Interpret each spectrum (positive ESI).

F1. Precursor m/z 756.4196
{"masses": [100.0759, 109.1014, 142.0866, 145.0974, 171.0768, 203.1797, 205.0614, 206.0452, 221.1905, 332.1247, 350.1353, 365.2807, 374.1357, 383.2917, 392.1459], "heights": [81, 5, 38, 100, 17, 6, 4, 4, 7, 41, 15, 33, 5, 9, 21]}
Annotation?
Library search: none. No confident formula. Low-mass fragments fit 142.0866 C7H12NO2+, 100.0759 C5H10NO+. It comes off at 7.6 min.

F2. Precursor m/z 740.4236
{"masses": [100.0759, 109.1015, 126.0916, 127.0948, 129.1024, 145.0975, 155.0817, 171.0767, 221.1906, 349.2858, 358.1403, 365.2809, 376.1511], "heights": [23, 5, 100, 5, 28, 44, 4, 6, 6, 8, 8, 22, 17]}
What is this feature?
Best ion formula, uncertain: C39H58N5O9+. A better scan would help confirm this. It comes off at 7.7 min.
Peak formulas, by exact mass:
  100.0759 C5H10NO+
  109.1015 C8H13+
  126.0916 C7H12NO+
  129.1024 C6H13N2O+
  145.0975 C6H13N2O2+
  155.0817 C7H11N2O2+
  171.0767 C7H11N2O3+
  221.1906 C15H25O+
  349.2858 C21H37N2O2+
  358.1403 C18H20N3O5+
  365.2809 C21H37N2O3+
  376.1511 C18H22N3O6+

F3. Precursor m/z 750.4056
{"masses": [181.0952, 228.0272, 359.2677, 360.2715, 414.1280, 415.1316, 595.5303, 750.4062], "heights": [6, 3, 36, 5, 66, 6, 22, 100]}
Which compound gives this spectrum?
Best ion formula, uncertain: C38H57N5NaO9+. This ion alone may not settle the call. It comes off at 7.8 min.
Peak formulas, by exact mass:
  181.0952 C7H14N2NaO2+
  750.4062 precursor

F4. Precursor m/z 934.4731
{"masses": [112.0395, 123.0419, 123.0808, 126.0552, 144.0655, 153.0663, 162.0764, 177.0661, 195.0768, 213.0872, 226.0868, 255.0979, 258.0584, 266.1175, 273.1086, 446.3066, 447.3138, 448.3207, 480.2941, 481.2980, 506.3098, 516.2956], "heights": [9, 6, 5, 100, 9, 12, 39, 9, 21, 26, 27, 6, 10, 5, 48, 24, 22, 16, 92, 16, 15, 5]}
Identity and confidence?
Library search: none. No confident formula. Low-mass fragments fit 144.0655 C6H10NO3+, 126.0552 C6H8NO2+, 123.0808 C8H11O+, 112.0395 C5H6NO2+. It comes off at 7.8 min.

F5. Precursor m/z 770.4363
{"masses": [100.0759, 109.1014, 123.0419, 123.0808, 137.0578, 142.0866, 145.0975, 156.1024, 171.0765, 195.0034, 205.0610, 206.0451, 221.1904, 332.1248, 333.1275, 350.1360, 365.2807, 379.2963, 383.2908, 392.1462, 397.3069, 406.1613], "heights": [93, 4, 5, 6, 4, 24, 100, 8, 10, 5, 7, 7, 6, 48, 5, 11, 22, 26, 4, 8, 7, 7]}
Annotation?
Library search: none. No confident formula. Low-mass fragments fit 171.0765 C7H11N2O3+, 156.1024 C8H14NO2+, 142.0866 C7H12NO2+, 123.0808 C8H11O+, 100.0759 C5H10NO+. It comes off at 7.8 min.

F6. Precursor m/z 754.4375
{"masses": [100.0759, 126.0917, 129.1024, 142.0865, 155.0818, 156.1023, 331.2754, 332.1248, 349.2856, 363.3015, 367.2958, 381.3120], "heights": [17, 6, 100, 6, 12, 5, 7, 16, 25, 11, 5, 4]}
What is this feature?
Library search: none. No confident formula. Low-mass fragments fit 142.0865 C7H12NO2+, 129.1024 C6H13N2O+, 126.0917 C7H12NO+, 100.0759 C5H10NO+. It comes off at 7.9 min.

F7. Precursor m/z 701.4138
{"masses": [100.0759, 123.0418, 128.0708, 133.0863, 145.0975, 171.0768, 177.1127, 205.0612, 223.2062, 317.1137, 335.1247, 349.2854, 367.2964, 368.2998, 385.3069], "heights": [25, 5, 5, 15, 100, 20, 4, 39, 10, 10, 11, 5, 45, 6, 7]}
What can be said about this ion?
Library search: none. No confident formula. Low-mass fragments fit 133.0863 C6H13O3+, 128.0708 C6H10NO2+, 100.0759 C5H10NO+. Possible markers: 133.0863 (polyethylene glycol unit). It comes off at 7.9 min.

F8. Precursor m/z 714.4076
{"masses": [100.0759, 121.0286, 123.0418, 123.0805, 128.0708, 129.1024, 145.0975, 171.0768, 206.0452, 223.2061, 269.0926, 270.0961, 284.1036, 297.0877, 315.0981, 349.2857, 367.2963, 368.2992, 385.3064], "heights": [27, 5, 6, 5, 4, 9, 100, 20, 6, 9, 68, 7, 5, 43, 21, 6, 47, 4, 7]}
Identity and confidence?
Best ion formula, uncertain: C37H56N5O9+. A better scan would help confirm this. It comes off at 7.9 min.
Peak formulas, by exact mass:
  100.0759 C5H10NO+
  121.0286 C7H5O2+
  123.0805 C8H11O+
  128.0708 C6H10NO2+
  129.1024 C6H13N2O+
  145.0975 C6H13N2O2+
  171.0768 C7H11N2O3+
  223.2061 C15H27O+
  269.0926 C15H13N2O3+
  284.1036 C15H14N3O3+
  297.0877 C16H13N2O4+
  315.0981 C16H15N2O5+
  349.2857 C21H37N2O2+
  367.2963 C21H39N2O3+
  385.3064 C21H41N2O4+

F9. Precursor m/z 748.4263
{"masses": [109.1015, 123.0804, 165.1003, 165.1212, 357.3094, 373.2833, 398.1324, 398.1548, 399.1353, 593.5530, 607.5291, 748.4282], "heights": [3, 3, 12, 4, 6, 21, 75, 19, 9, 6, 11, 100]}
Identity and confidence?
Best ion formula, uncertain: C39H59N5NaO8+. It comes off at 8.0 min.
Peak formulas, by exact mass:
  109.1015 C8H13+
  123.0804 C8H11O+
  165.1003 C7H14N2NaO+
  748.4282 precursor

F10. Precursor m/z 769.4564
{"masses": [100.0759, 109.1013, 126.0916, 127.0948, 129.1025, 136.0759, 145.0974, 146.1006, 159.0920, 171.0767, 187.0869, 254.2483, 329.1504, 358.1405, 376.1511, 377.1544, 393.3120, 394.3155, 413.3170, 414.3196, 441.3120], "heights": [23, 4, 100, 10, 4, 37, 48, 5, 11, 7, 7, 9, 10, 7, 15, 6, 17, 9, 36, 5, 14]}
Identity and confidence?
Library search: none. No confident formula. Low-mass fragments fit 159.0920 C10H11N2+, 145.0974 C6H13N2O2+, 136.0759 C8H10NO+, 126.0916 C7H12NO+, 100.0759 C5H10NO+. Possible markers: 136.0759 (tyrosine immonium). It comes off at 8.0 min.

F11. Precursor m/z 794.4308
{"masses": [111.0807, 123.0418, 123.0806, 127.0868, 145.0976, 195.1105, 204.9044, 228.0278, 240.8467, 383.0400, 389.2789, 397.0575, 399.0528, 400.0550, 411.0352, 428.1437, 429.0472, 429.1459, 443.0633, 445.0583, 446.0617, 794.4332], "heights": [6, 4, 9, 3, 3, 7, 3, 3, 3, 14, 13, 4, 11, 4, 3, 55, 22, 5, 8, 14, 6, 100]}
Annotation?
Ion C40H61N5NaO10+, likely [M+Na]+ of C40H61N5O10; structure open. Likely class: Carboxylic acids and derivatives. It comes off at 8.0 min.
Chance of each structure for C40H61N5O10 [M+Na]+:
  CCCCCCCCCCCC(OC(=O)C(CCCCN(O)C(=O)CC)NC(=O)c1coc(-c2ccccc2O)n1)C(C)C(=O)NC1CCCCN(O)C1=O (18%)
  other (82%)
Peak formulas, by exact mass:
  111.0807 C7H11O+
  123.0418 C5H8NaO2+
  123.0806 C8H11O+
  127.0868 C6H11N2O+
  145.0976 C6H13N2O2+
  195.1105 C8H16N2NaO2+
  445.0583 C16H14N4NaO10+
  794.4332 precursor

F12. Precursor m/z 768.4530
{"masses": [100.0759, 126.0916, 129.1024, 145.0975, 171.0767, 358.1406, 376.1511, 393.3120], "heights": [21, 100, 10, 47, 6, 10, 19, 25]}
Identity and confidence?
Best ion formula, uncertain: C41H62N5O9+. It comes off at 8.0 min.
Peak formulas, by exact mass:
  100.0759 C5H10NO+
  126.0916 C7H12NO+
  129.1024 C6H13N2O+
  145.0975 C6H13N2O2+
  171.0767 C7H11N2O3+
  358.1406 C18H20N3O5+
  376.1511 C18H22N3O6+
  393.3120 C23H41N2O3+

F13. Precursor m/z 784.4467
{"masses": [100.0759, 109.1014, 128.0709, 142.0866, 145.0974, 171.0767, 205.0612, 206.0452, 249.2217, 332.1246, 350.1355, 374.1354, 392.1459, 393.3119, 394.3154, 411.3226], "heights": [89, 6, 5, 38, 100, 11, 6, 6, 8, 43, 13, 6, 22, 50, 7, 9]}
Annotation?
Best ion formula, uncertain: C39H63N5NaO10+. This ion alone may not settle the call. It comes off at 8.0 min.
Peak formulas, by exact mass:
  100.0759 C5H10NO+
  109.1014 C8H13+
  128.0709 C6H10NO2+
  142.0866 C7H12NO2+
  145.0974 C6H13N2O2+
  171.0767 C7H11N2O3+
  205.0612 C10H9N2O3+
  249.2217 C17H29O+

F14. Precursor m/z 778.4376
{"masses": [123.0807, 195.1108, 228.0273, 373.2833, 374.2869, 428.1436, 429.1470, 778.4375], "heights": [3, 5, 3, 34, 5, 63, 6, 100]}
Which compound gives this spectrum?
Best ion formula, uncertain: C40H61N5NaO9+. It comes off at 8.1 min.
Peak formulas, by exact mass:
  123.0807 C8H11O+
  195.1108 C8H16N2NaO2+
  778.4375 precursor

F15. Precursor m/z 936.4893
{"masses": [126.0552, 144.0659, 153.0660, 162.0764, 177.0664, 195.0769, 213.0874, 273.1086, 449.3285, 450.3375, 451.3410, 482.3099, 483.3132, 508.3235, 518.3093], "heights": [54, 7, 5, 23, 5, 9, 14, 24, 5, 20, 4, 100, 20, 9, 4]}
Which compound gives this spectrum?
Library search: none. No confident formula. Low-mass fragments fit 153.0660 C7H9N2O2+, 144.0659 C6H10NO3+, 126.0552 C6H8NO2+. It comes off at 8.1 min.

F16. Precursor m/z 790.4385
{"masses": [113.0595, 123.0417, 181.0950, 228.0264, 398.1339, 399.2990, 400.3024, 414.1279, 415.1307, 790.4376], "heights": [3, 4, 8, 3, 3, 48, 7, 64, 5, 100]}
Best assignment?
Best ion formula, uncertain: C41H61N5NaO9+. It comes off at 8.1 min.
Peak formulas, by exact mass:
  113.0595 C6H9O2+
  123.0417 C5H8NaO2+
  181.0950 C7H14N2NaO2+
  228.0264 C10H7NNaO4+
  790.4376 precursor

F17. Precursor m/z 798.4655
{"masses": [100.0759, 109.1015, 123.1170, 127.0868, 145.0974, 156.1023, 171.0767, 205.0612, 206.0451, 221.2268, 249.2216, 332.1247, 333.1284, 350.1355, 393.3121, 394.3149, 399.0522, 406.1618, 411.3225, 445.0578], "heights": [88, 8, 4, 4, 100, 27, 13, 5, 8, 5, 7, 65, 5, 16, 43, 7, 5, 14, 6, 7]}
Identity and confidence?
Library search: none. No confident formula. Low-mass fragments fit 156.1023 C8H14NO2+, 109.1015 C8H13+, 100.0759 C5H10NO+. It comes off at 8.1 min.

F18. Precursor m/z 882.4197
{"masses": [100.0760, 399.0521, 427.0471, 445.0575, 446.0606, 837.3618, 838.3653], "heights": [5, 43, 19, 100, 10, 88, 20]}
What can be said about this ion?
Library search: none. No confident formula. Neutral losses: C2H7N to 837.3618. Low-mass fragments fit 100.0760 C5H10NO+. It comes off at 8.2 min.

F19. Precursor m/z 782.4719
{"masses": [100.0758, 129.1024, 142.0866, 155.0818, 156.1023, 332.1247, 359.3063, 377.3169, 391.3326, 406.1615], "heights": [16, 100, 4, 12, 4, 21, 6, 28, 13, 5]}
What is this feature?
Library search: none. No confident formula. Low-mass fragments fit 129.1024 C6H13N2O+, 100.0758 C5H10NO+. It comes off at 8.2 min.

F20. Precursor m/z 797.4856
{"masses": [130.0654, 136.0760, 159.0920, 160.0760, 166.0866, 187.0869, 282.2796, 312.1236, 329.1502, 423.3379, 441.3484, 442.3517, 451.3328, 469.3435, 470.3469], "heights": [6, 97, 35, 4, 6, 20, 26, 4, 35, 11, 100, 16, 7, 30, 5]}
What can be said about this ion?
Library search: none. No confident formula. Low-mass fragments fit 159.0920 C10H11N2+, 136.0760 C8H10NO+, 130.0654 C9H8N+. Possible markers: 159.0920 (tryptophan immonium), 136.0760 (tyrosine immonium). It comes off at 8.3 min.

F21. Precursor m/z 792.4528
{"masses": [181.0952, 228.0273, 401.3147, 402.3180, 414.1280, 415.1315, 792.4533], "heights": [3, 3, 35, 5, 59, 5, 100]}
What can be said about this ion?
[M+Na]+ of C41H63N5O9; a weak lead is Nocardimicin E, CCCCCCCCCCCCCC(OC(=O)C(CCCCN(O)C(C)=O)NC(=O)c1coc(-c2ccccc2O)n1)C(C)C(=O)NC1CCCCNC1=O or something close to it. It comes off at 8.3 min.
Chance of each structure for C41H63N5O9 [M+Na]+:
  Nocardimicin E, CCCCCCCCCCCCCC(OC(=O)C(CCCCN(O)C(C)=O)NC(=O)c1coc(-c2ccccc2O)n1)C(C)C(=O)NC1CCCCNC1=O (50%)
  other (50%)
Peak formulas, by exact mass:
  181.0952 C7H14N2NaO2+
  792.4533 precursor

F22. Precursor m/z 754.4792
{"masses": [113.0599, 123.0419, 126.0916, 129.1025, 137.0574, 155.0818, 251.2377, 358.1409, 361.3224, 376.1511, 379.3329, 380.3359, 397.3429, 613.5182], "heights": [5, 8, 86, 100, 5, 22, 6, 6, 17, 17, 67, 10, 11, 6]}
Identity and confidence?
Best ion formula, uncertain: C41H64N5O8+. It comes off at 8.3 min.
Peak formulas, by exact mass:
  113.0599 C6H9O2+
  126.0916 C7H12NO+
  129.1025 C6H13N2O+
  155.0818 C7H11N2O2+
  251.2377 C17H31O+
  358.1409 C18H20N3O5+
  361.3224 C23H41N2O+
  376.1511 C18H22N3O6+
  379.3329 C23H43N2O2+
  397.3429 C23H45N2O3+

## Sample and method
Source: Streptomyces sp.
Instrument: Q Exactive
Preparation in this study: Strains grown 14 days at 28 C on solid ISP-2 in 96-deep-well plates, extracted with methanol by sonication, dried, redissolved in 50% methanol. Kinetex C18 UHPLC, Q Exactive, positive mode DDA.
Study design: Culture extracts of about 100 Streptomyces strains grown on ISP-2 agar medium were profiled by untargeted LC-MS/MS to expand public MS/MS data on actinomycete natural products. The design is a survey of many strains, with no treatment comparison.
Sample: time: 14 days; method: C18 reversed phase, positive mode DDA, Q Exactive; extract: methanol; material: culture extract; medium: ISP-2 agar
Data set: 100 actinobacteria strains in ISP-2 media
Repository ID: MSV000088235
